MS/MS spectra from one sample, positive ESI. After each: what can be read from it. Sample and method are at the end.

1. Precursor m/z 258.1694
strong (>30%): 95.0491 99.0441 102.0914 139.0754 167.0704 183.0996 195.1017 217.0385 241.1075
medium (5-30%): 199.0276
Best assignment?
Ion formula C13H24NO4+; adduct and structure open. (p = 0.92). Eluted at 1.6 min.
Peak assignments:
195.1017 C11H15O3+ (C2H9NO lost)
139.0754 C8H11O2+ (C5H13NO2 lost)
99.0441 C5H7O2+ (C8H17NO2 lost)
95.0491 C6H7O+ (C7H17NO3 lost)

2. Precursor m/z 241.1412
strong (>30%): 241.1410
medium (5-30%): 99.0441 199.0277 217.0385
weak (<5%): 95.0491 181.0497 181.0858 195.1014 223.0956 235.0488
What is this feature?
Tentative composition C11H22NaO4+. This ion alone may not settle the call. Eluted at 1.6 min.

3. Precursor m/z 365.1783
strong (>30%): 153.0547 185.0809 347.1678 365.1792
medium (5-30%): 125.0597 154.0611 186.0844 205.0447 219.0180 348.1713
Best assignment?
Tentative composition C16H29O9+. This ion alone may not settle the call. (p = 0.51). Eluted at 1.6 min.
Peak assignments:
365.1792 precursor
347.1678 C16H27O8+ (H2O lost)
185.0809 C9H13O4+ (C7H16O5 lost)
153.0547 C8H9O3+
125.0597 C7H9O2+

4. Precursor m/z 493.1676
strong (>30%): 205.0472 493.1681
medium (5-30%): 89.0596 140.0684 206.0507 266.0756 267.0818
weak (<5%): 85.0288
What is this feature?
C22H30NaO11+; most likely C22H30O11 as [M+Na]+. No structure assigned. A better scan would help confirm this. (p = 0.91). Eluted at 1.6 min.
Chance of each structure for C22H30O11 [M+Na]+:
COc1cc(C(O)C(CO)Oc2c(OC)cc(C(O)C(O)CO)cc2OC)cc(OC)c1O (in silico) (16%)
something else (84%)
Peak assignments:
493.1681 precursor
266.0756 C11H15NaO6+•
205.0472 C9H10NaO4+
89.0596 C4H9O2+

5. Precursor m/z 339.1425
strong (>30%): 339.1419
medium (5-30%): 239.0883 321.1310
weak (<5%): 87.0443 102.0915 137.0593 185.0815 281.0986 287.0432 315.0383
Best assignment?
C15H24NaO7+; most likely C15H24O7 as [M+Na]+. No structure assigned. A better scan would help confirm this. (p = 0.85). Eluted at 1.7 min.
Peak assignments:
339.1419 precursor
321.1310 C15H22NaO6+ (H2O lost)
281.0986 C12H18NaO6+ (C3H6O lost)
239.0883 C10H16NaO5+ (C5H8O2 lost)
185.0815 C9H13O4+ (C6H11NaO3 lost)
137.0593 C8H9O2+
87.0443 C4H7O2+

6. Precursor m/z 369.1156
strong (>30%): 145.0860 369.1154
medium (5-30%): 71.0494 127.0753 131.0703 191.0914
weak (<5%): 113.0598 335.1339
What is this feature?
C15H22NaO9+; most likely C15H22O9 as [M+Na]+. No structure assigned. A better scan would help confirm this. (p = 0.72). Eluted at 1.7 min.
Peak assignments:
369.1154 precursor
191.0914 C8H15O5+ (C7H7NaO4 lost)
145.0860 C7H13O3+
131.0703 C6H11O3+
127.0753 C7H11O2+
71.0494 C4H7O+

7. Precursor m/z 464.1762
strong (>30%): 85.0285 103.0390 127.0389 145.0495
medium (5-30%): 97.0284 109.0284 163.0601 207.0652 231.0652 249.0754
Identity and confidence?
[M+NH4]+ of C19H26O12; a weak lead is COc1cc(OC2OC(COC(=O)CC(C)(O)CC(=O)O)C(O)C(O)C2O)ccc1O or something close to it. (p = 0.51). Eluted at 1.7 min.
Chance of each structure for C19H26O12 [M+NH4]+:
COc1cc(OC2OC(COC(=O)CC(C)(O)CC(=O)O)C(O)C(O)C2O)ccc1O (28%)
something else (72%)
Peak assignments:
249.0754 C13H13O5+
231.0652 C13H11O4+
207.0652 C11H11O4+
163.0601 C6H11O5+
145.0495 C6H9O4+
127.0389 C6H7O3+
109.0284 C6H5O2+
103.0390 C4H7O3+
97.0284 C5H5O2+
85.0285 C4H5O2+

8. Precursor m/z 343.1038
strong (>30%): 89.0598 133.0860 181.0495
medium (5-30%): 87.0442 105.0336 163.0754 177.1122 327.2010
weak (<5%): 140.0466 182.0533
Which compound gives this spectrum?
C15H19O9+; most likely C15H20O10 as [M+H-H2O]+. No structure assigned. A better scan would help confirm this. (p = 0.72). Eluted at 1.7 min.
Chance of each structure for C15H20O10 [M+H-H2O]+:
COc1cc(C(=O)OCC2OC(O)C(O)C(O)C2O)cc(OC)c1O (31%)
Benzoic acid + 1O, 2MeO, O-Hex, COc1cc(C(=O)OC2OC(CO)C(O)C(O)C2O)cc(OC)c1O (5%)
something else (64%)
Peak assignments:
181.0495 C9H9O4+ (C6H10O5 lost)
163.0754 C10H11O2+ (C5H8O7 lost)
133.0860 C6H13O3+
105.0336 C7H5O+
89.0598 C4H9O2+
87.0442 C4H7O2+

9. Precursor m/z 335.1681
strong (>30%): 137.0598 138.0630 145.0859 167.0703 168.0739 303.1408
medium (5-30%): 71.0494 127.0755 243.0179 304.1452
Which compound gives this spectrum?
Neutral losses: CH4O to 303.1408. Eluted at 1.7 min.

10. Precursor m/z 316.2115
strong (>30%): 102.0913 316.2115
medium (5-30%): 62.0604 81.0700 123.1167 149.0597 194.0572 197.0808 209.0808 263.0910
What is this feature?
C16H30NO5+; most likely C16H29NO5 as [M+H]+. No structure assigned. A better scan would help confirm this. (p = 0.91). Eluted at 1.7 min.
Chance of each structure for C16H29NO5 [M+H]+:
COC(=O)CCC(=O)OCCN1C(C)(C)CC(O)CC1(C)C (40%)
C=C(CC(=O)OC)OOCCN1C(C)(C)CC(O)CC1(C)C (4%)
something else (56%)
Peak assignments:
316.2115 precursor
149.0597 C9H9O2+ (C7H21NO3 lost)
123.1167 C9H15+ (C7H15NO5 lost)
102.0913 C5H12NO+
81.0700 C6H9+
62.0604 C2H8NO+

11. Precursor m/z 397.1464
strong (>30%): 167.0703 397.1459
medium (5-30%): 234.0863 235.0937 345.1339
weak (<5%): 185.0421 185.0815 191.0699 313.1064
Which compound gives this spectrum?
[M+Na]+ of C17H26O9; a weak lead is Dihydrosyringin, COc1cc(CCCO)cc(OC)c1OC1OC(CO)C(O)C(O)C1O or something close to it. (p = 0.51). Eluted at 1.7 min.
Chance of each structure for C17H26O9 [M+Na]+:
Dihydrosyringin, COc1cc(CCCO)cc(OC)c1OC1OC(CO)C(O)C(O)C1O (41%)
something else (59%)
Peak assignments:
397.1459 precursor
235.0937 C11H16NaO4+ (C6H10O5 lost)
234.0863 C11H15NaO4+•
185.0421 C6H10NaO5+
167.0703 C9H11O3+

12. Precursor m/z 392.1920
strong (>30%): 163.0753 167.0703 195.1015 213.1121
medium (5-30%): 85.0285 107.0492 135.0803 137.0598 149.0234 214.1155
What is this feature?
[M+NH4]+ of C17H26O9; a weak lead is Dihydrosyringin, COc1cc(CCCO)cc(OC)c1OC1OC(CO)C(O)C(O)C1O or something close to it. Class: Organooxygen compounds. (p = 0.62). Eluted at 1.7 min.
Chance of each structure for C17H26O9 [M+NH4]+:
Dihydrosyringin, COc1cc(CCCO)cc(OC)c1OC1OC(CO)C(O)C(O)C1O (62%)
something else (38%)
Peak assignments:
213.1121 C11H17O4+ (C6H13NO5 lost)
195.1015 C11H15O3+ (C6H15NO6 lost)
167.0703 C9H11O3+
163.0753 C10H11O2+
149.0234 C8H5O3+
137.0598 C8H9O2+
135.0803 C9H11O+
107.0492 C7H7O+
85.0285 C4H5O2+

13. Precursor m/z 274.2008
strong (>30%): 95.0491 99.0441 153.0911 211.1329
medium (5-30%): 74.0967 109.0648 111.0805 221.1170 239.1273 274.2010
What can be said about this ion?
Ion formula C14H28NO4+; adduct and structure open. A better scan would help confirm this. (p = 0.92). Eluted at 1.7 min.
Peak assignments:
274.2010 precursor
211.1329 C12H19O3+ (C2H9NO lost)
111.0805 C7H11O+ (C7H17NO3 lost)
109.0648 C7H9O+ (C7H19NO3 lost)
99.0441 C5H7O2+ (C9H21NO2 lost)
95.0491 C6H7O+ (C8H21NO3 lost)

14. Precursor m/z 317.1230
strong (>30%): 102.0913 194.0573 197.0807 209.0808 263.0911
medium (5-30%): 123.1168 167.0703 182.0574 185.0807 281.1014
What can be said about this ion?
C14H21O8+; most likely C14H20O8 as [M+H]+. No structure assigned. (p = 0.95). Eluted at 1.7 min.
Peak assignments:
281.1014 C14H17O6+ (2 H2O lost)
263.0911 C14H15O5+ (3 H2O lost)
209.0808 C11H13O4+ (C3H8O4 lost)
197.0807 C10H13O4+ (C4H8O4 lost)
194.0573 C10H10O4+•
185.0807 C9H13O4+ (C5H8O4 lost)
182.0574 C9H10O4+•
167.0703 C9H11O3+ (C5H10O5 lost)
123.1168 C9H15+ (C5H6O8 lost)

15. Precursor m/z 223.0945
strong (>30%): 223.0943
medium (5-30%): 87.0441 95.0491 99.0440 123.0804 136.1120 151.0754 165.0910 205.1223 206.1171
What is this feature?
C10H16NaO4+; most likely C10H16O4 as [M+Na]+. No structure assigned. A better scan would help confirm this. (p = 0.83). Eluted at 1.7 min.
Peak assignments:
223.0943 precursor
165.0910 C10H13O2+ (H3NaO2 lost)
151.0754 C9H11O2+ (CH5NaO2 lost)
123.0804 C8H11O+ (C2H5NaO3 lost)
99.0440 C5H7O2+ (C5H9NaO2 lost)
95.0491 C6H7O+ (C4H9NaO3 lost)
87.0441 C4H7O2+ (C6H9NaO2 lost)

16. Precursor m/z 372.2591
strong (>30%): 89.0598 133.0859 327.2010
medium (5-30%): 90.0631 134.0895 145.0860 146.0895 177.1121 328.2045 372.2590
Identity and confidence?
C16H38NO8+; most likely C16H34O8 as [M+NH4]+. No structure assigned. Class: Organooxygen compounds. (p = 0.87). Eluted at 1.7 min.
Chance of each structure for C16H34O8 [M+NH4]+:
CCOCCOCCOCCOCCOCCOCCOCCO (30%)
CCC(O)COCCOCCOCCOCCOCCOCCO (5%)
something else (65%)
Peak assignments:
372.2590 precursor
327.2010 C14H31O8+ (C2H7N lost)
177.1121 C8H17O4+ (C8H21NO4 lost)
145.0860 C7H13O3+
133.0859 C6H13O3+
89.0598 C4H9O2+

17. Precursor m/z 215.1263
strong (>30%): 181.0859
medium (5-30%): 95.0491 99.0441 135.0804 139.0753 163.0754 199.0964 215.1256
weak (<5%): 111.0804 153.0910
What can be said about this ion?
C11H19O4+; most likely C11H18O4 as [M+H]+. No structure assigned. (p = 0.80). Eluted at 1.7 min.
Peak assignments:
215.1256 precursor
199.0964 C10H15O4+ (CH4 lost)
181.0859 C10H13O3+ (CH6O lost)
163.0754 C10H11O2+ (CH8O2 lost)
153.0910 C9H13O2+ (C2H6O2 lost)
139.0753 C8H11O2+ (C3H8O2 lost)
135.0804 C9H11O+ (C2H8O3 lost)
111.0804 C7H11O+ (C4H8O3 lost)
99.0441 C5H7O2+ (C6H12O2 lost)
95.0491 C6H7O+ (C5H12O3 lost)

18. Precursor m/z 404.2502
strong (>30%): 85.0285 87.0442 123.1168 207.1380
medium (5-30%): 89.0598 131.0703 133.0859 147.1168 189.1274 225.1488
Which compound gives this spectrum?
Tentative composition C16H38NO10+. This ion alone may not settle the call. (p = 0.57). Eluted at 1.8 min.
Peak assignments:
225.1488 C13H21O3+ (C3H17NO7 lost)
207.1380 C13H19O2+ (C3H19NO8 lost)
189.1274 C13H17O+
147.1168 C11H15+
133.0859 C6H13O3+
131.0703 C6H11O3+
123.1168 C9H15+
89.0598 C4H9O2+
87.0442 C4H7O2+
85.0285 C4H5O2+

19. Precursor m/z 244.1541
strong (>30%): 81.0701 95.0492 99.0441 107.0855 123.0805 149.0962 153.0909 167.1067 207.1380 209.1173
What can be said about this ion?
C12H22NO4+; most likely C12H18O4 as [M+NH4]+. No structure assigned. (p = 0.86). Eluted at 1.8 min.
Peak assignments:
209.1173 C12H17O3+ (H2O + NH3 lost)
167.1067 C10H15O2+ (C2H7NO2 lost)
153.0909 C9H13O2+ (C3H9NO2 lost)
149.0962 C10H13O+ (C2H9NO3 lost)
123.0805 C8H11O+ (C4H11NO3 lost)
107.0855 C8H11+ (C4H11NO4 lost)
99.0441 C5H7O2+ (C7H15NO2 lost)
95.0492 C6H7O+ (C6H15NO3 lost)
81.0701 C6H9+ (C6H13NO4 lost)

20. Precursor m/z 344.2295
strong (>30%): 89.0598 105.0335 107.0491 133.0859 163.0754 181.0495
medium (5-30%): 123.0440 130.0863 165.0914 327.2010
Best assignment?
Ion formula C14H34NO8+; adduct and structure open. A better scan would help confirm this. (p = 0.91). Eluted at 1.8 min.
Peak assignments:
327.2010 C14H31O8+ (NH3 lost)
165.0914 C10H13O2+ (C4H21NO6 lost)
163.0754 C10H11O2+ (C4H23NO6 lost)
133.0859 C6H13O3+
123.0440 C7H7O2+
107.0491 C7H7O+
105.0335 C7H5O+
89.0598 C4H9O2+

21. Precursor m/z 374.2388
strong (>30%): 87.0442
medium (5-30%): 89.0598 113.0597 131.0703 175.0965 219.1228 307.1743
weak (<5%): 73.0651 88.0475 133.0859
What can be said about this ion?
Tentative composition C15H36NO9+. (p = 0.66). Eluted at 1.8 min.
Chance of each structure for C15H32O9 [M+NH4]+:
COC(O)COCCOCCOCCOCCOCCOCCO (41%)
something else (59%)
Peak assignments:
307.1743 C14H27O7+ (CH9NO2 lost)
175.0965 C8H15O4+ (C7H21NO5 lost)
131.0703 C6H11O3+
113.0597 C6H9O2+
89.0598 C4H9O2+
87.0442 C4H7O2+

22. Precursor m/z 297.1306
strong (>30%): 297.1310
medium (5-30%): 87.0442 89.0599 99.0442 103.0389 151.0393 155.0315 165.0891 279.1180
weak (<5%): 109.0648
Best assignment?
C13H22NaO6+; most likely C13H22O6 as [M+Na]+. No structure assigned. (p = 0.75). Eluted at 1.8 min.
Peak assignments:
297.1310 precursor
165.0891 C8H14NaO2+ (C5H8O4 lost)
155.0315 C5H8NaO4+ (C8H14O2 lost)
151.0393 C8H7O3+ (C5H15NaO3 lost)
109.0648 C7H9O+ (C6H13NaO5 lost)
103.0389 C4H7O3+ (C9H15NaO3 lost)
99.0442 C5H7O2+ (C8H15NaO4 lost)
89.0599 C4H9O2+
87.0442 C4H7O2+

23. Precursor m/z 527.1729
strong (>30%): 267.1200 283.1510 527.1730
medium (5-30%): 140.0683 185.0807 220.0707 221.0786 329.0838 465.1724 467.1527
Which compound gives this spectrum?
Tentative composition C22H32NaO13+. (p = 0.67). Eluted at 1.8 min.
Peak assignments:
527.1730 precursor
467.1527 C20H28NaO11+ (C2H4O2 lost)
465.1724 C21H30NaO10+ (CH2O3 lost)
329.0838 C12H18NaO9+ (C10H14O4 lost)
283.1510 C13H24NaO5+
267.1200 C12H20NaO5+
221.0786 C10H14NaO4+
220.0707 C10H13NaO4+•
185.0807 C9H13O4+

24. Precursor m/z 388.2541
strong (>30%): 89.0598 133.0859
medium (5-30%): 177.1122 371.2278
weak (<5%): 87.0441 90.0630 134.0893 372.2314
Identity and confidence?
Likely Octaethylene glycol, OCCOCCOCCOCCOCCOCCOCCOCCO (C16H34O9, [M+NH4]+). Class: Organooxygen compounds. (p = 0.90). Eluted at 1.8 min.
Chance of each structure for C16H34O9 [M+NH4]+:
Octaethylene glycol, OCCOCCOCCOCCOCCOCCOCCOCCO (90%)
something else (10%)
Peak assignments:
371.2278 C16H35O9+ (NH3 lost)
177.1122 C8H17O4+ (*CCOCCOCCOCCO)
133.0859 C6H13O3+ (*CCOCCOCCO)
89.0598 C4H9O2+ (*CCOCCO)

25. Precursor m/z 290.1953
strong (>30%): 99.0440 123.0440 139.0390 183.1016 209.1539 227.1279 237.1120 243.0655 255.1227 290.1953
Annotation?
Tentative composition C14H28NO5+. This ion alone may not settle the call. (p = 0.75). Eluted at 1.8 min.
Peak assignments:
290.1953 precursor
227.1279 C12H19O4+ (C2H9NO lost)
209.1539 C13H21O2+ (CH7NO3 lost)
139.0390 C7H7O3+ (C7H21NO2 lost)
123.0440 C7H7O2+ (C7H21NO3 lost)
99.0440 C5H7O2+ (C9H21NO3 lost)

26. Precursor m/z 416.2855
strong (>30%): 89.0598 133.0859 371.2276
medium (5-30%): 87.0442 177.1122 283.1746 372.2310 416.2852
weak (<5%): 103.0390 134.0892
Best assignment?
C18H42NO9+; most likely C18H38O9 as [M+NH4]+. No structure assigned. Class: Organooxygen compounds. (p = 0.84). Eluted at 1.8 min.
Chance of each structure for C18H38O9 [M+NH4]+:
3,6,9,12,15,18,21,24-octaoxahexacosan-1-ol, CCOCCOCCOCCOCCOCCOCCOCCOCCO (41%)
something else (59%)
Peak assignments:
416.2852 precursor
371.2276 C16H35O9+ (C2H7N lost)
283.1746 C12H27O7+ (C6H15NO2 lost)
177.1122 C8H17O4+
133.0859 C6H13O3+
103.0390 C4H7O3+
89.0598 C4H9O2+
87.0442 C4H7O2+

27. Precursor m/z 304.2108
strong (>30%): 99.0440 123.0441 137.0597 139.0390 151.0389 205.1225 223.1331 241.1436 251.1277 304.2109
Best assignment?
Ranked ion formulas (unconfirmed): C15H30NO5+ (86% of fragment height). Eluted at 1.8 min.

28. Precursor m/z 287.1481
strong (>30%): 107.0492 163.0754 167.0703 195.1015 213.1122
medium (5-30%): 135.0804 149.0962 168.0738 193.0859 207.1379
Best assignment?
C14H23O6+; most likely C14H22O6 as [M+H]+. No structure assigned. (p = 0.87). Eluted at 1.8 min.
Chance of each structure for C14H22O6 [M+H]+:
COc1cc(CCCO)cc(OC)c1OC(CO)CO (14%)
something else (86%)
Peak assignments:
213.1122 C11H17O4+ (C3H6O2 lost)
207.1379 C13H19O2+ (CH4O4 lost)
195.1015 C11H15O3+ (C3H8O3 lost)
193.0859 C11H13O3+ (C3H10O3 lost)
167.0703 C9H11O3+ (C5H12O3 lost)
149.0962 C10H13O+ (C4H10O5 lost)
135.0804 C9H11O+ (C5H12O5 lost)
107.0492 C7H7O+ (C7H16O5 lost)

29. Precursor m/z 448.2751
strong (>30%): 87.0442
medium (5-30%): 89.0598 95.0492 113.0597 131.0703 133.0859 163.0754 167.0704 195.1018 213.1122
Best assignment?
Tentative composition C18H42NO11+. (p = 0.66). Eluted at 1.8 min.
Peak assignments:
213.1122 C11H17O4+
195.1018 C11H15O3+
167.0704 C9H11O3+
163.0754 C10H11O2+
133.0859 C6H13O3+
131.0703 C6H11O3+
113.0597 C6H9O2+
95.0492 C6H7O+
89.0598 C4H9O2+
87.0442 C4H7O2+

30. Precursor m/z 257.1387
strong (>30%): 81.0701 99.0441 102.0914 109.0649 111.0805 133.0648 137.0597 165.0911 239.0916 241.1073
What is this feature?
C13H21O5+; most likely C13H20O5 as [M+H]+. No structure assigned. (p = 0.80). Eluted at 1.9 min.
Peak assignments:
241.1073 C12H17O5+ (CH4 lost)
165.0911 C10H13O2+ (C3H8O3 lost)
137.0597 C8H9O2+ (C5H12O3 lost)
133.0648 C9H9O+ (C4H12O4 lost)
111.0805 C7H11O+ (C6H10O4 lost)
109.0649 C7H9O+ (C6H12O4 lost)
99.0441 C5H7O2+ (C8H14O3 lost)
81.0701 C6H9+ (C7H12O5 lost)

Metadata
Species: Homo sapiens
Mass spectrometer: Q Exactive
Sample: extract: ethanol-water (9:1); method: C18 reverse phase, positive ESI, Q Exactive; material: arm skin swab; time: day 6
Accession: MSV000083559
